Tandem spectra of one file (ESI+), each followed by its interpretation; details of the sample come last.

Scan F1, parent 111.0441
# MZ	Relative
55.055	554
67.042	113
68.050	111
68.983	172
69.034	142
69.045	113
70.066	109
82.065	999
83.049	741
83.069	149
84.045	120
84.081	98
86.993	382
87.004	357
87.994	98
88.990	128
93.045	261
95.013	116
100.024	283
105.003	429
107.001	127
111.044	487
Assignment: Neutral losses: CO to 83.049, C2H2O to 69.034. Low-mass fragments fit 95.013 C5H3O2+, 83.049 C5H7O+, 69.045 C3H5N2+, 69.034 C4H5O+. Retention 588 s.

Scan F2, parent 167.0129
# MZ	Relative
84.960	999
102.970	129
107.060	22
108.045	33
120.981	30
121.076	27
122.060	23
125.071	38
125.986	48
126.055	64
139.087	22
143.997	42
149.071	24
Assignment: Likely calcium adduct ion: CaC5H7N2O2+. Retention 590 s.

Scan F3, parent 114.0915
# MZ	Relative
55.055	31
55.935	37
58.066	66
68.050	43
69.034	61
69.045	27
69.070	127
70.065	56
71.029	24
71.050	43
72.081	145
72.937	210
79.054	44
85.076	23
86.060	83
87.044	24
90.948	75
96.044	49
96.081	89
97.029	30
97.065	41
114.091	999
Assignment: Likely formula C6H11NO ([M+H]+, ion C6H12NO+). Retention 583 s.
Structure candidates for C6H11NO [M+H]+, most likely first: Caprolactam, OC1=NCCCCC1: 0.19; 3-iminohexan-2-one, CCCC(=N)C(C)=O: 0.05; other: 0.76
Peaks: 55.055 C4H7+ (loss of C2H5NO); 58.066 C3H8N+ (loss of C3H4O); 68.050 C4H6N+ (loss of C2H6O); 69.034 C4H5O+ (loss of C2H7N); 69.070 C5H9+ (loss of CH3NO); 70.065 C4H8N+ (loss of C2H4O); 71.050 C4H7O+ (loss of C2H5N); 72.081 C4H10N+ (loss of C2H2O); 79.054 C6H7+ (loss of H2O + NH3); 86.060 C4H8NO+ (loss of C2H4); 96.081 C6H10N+ (loss of H2O); 97.065 C6H9O+ (loss of NH3); 114.091 C6H12NO+ precursor

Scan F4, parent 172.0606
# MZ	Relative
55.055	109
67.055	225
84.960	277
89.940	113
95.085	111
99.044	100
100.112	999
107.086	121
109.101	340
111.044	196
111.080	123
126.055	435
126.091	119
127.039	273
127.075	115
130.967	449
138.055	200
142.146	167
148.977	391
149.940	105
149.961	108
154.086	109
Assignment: Composition C7H10NO4+; not identified further. A better scan would help confirm this. Some main peaks are unassigned, so the spectrum may be mixed. Retention 583 s.

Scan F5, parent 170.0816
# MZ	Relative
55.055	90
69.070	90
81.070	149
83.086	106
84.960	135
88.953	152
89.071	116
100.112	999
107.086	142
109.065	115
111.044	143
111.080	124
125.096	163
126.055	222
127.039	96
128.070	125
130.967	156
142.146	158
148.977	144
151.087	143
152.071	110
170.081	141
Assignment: Ion formula probably C8H12NO3+. Another ion of the same compound would help confirm this. Some main peaks are unassigned, so the spectrum may be mixed. Retention 587 s.

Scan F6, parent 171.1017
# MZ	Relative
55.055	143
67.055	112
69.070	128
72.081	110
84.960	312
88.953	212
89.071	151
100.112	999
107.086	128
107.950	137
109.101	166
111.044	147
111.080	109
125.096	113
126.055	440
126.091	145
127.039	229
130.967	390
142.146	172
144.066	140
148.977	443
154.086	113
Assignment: Likely formula C9H14O3 ([M+H]+, ion C9H15O3+). Some main peaks are unassigned, so the spectrum may be mixed. Retention 589 s.

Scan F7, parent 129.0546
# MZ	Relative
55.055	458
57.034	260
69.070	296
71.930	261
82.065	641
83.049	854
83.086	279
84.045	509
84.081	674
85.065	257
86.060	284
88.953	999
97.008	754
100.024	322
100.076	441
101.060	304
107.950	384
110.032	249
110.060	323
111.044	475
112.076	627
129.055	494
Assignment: Neutral losses: H2O to 111.044, CO to 101.060, CH2O2 to 83.049, C2H2O3 to 55.055. Low-mass fragments fit 111.044 C6H7O2+, 101.060 C5H9O2+, 85.065 C5H9O+, 84.045 C4H6NO+, 83.049 C5H7O+, 69.070 C5H9+. Commonly read as 84.045 (glutamate or glutamine fragment), though other structures fit. Retention 578 s.

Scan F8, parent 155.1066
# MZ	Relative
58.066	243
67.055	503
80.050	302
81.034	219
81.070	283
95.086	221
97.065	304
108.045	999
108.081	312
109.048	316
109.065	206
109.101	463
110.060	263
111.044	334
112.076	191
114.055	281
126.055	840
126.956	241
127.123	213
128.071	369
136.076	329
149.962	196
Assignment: Likely formula C9H14O2 ([M+H]+, ion C9H15O2+). Some main peaks are unassigned, so the spectrum may be mixed. Retention 580 s.

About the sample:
Source: Homo sapiens
MS platform: Q Exactive
Material: human milk
Repository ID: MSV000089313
